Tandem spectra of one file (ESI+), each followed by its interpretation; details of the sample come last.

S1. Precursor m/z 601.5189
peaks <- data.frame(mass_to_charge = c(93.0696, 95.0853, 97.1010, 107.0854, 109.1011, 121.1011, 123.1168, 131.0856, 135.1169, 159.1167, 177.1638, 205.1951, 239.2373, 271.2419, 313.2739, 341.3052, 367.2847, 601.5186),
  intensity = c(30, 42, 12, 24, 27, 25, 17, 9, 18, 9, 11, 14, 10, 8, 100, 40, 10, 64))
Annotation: Best ion formula, uncertain: C39H69O4+. Retention time: 16.7 min.

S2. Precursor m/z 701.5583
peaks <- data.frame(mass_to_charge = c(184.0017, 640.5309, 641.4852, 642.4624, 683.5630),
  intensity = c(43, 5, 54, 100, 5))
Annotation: Best ion formula, uncertain: C39H78N2O6P+. This scan alone may not settle the call. Some main peaks are unassigned, so the spectrum may be mixed. Retention time: 16.7 min.

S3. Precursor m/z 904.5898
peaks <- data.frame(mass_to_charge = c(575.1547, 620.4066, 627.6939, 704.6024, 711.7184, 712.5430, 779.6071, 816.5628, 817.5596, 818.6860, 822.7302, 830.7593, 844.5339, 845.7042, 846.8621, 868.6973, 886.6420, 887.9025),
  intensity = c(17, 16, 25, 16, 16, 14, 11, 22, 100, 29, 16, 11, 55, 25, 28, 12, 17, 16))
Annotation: Fragment formulas: 844.5339 C44H79NO12P+, 817.5596 C44H82O11P+. Best ion formula, uncertain: C47H87NO13P+. Retention time: 17.1 min.

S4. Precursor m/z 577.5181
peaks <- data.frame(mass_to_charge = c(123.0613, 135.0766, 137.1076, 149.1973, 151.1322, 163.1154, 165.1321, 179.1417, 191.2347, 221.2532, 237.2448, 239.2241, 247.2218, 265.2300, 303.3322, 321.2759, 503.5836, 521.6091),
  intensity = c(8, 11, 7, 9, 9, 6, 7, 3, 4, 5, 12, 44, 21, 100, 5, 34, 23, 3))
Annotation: Composition C37H69O4+; not identified further. This scan alone may not settle the call. Retention time: 17.1 min.

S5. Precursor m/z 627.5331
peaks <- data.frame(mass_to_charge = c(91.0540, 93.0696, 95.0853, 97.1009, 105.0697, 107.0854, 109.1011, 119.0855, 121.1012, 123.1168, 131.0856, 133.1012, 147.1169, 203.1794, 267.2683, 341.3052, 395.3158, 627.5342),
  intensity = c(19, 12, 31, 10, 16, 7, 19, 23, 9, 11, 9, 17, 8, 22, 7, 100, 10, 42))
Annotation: Fragment formulas: 341.3052 C21H41O3+, 95.0853 C7H11+. Best ion formula, uncertain: C41H71O4+. Retention time: 17.2 min.

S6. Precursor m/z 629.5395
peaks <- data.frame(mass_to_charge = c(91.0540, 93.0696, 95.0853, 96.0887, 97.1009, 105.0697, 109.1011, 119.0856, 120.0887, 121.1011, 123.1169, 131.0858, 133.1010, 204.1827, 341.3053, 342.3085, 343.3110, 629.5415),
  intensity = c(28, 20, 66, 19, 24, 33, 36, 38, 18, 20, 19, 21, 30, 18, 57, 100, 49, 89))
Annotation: Small ions: 119.0856 C9H11+, 109.1011 C8H13+, 95.0853 C7H11+. Retention time: 17.2 min.

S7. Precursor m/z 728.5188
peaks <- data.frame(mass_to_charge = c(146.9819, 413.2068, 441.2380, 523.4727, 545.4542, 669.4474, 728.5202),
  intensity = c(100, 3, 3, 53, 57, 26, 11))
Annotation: Neutral losses: C3H9N to 669.4474. Ion C38H76NNaO8P+, likely [M+Na]+ of C38H76NO8P; structure open. Likely class: Glycerophospholipids. Retention time: 18.0 min.

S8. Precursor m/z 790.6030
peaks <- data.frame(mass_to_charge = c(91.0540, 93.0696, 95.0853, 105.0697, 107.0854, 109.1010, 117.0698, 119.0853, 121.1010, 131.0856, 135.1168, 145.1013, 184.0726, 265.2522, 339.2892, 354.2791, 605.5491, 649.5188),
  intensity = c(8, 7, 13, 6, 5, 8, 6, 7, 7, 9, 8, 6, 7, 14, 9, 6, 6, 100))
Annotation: Small ions: 131.0856 C10H11+, 109.1010 C8H13+, 95.0853 C7H11+. Retention time: 18.8 min.

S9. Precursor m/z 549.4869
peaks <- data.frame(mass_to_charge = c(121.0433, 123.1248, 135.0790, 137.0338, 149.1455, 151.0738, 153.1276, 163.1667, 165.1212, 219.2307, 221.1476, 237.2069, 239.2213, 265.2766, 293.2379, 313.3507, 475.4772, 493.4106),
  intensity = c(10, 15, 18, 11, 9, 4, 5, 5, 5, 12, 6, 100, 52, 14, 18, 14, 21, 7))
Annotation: Composition C35H65O4+; not identified further. This scan alone may not settle the call. Retention time: 18.8 min.

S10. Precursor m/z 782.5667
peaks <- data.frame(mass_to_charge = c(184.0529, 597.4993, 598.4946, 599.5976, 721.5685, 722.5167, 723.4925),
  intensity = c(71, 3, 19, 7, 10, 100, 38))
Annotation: Neutral losses: C3H9N to 723.4925. Best ion formula, uncertain: C44H81NO8P+. Retention time: 18.9 min.

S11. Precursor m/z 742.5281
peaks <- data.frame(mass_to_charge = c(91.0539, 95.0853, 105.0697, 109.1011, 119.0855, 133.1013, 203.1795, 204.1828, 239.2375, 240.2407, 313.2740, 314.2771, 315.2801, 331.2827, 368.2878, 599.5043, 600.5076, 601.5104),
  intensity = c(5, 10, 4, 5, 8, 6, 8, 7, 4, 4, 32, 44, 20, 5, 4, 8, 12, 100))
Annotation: Neutral losses: C2H8NO4P to 601.5104. Best ion formula, uncertain: C41H75NO8P+. Likely class: Glycerophospholipids. What was isolated is the M+2 isotope of that ion. Retention time: 19.0 min.

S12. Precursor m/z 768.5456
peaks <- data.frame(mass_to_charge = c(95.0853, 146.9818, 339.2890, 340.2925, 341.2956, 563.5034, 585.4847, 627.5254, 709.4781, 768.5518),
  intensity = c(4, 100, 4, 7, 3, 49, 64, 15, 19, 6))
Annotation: Neutral losses: C2H8NO4P to 627.5254. Best ion formula, uncertain: C43H77NO8P+. What was isolated is the M+2 isotope of that ion. Retention time: 19.3 min.

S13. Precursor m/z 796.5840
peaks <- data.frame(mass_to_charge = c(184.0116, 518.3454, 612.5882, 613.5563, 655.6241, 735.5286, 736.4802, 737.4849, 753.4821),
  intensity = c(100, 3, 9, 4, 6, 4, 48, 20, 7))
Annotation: Best ion formula, uncertain: C45H83NO8P+. This scan alone may not settle the call. Retention time: 19.7 min.

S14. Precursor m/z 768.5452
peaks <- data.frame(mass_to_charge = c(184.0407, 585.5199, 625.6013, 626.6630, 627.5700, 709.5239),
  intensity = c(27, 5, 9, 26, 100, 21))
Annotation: Best ion formula, uncertain: C43H77NO8P+. Likely class: Glycerophospholipids. What was isolated is the M+2 isotope of that ion. Retention time: 19.8 min.

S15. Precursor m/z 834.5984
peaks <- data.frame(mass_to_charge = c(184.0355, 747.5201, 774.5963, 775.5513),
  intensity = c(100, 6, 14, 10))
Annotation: Best ion formula, uncertain: C48H85NO8P+. This scan alone may not settle the call. Retention time: 20.0 min.

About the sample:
Source: Homo sapiens
Mass spectrometer: LTQ Orbitrap Velos
Study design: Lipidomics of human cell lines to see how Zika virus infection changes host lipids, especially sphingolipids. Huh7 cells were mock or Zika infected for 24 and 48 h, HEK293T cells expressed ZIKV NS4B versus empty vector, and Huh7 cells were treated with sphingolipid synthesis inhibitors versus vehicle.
Run details: method: positive ion mode lipidomics, LC-MS/MS; material: cultured cells (lipid extract); time: 24 h post infection; strain: Huh7 cell line; treatment: Zika virus infection
Project: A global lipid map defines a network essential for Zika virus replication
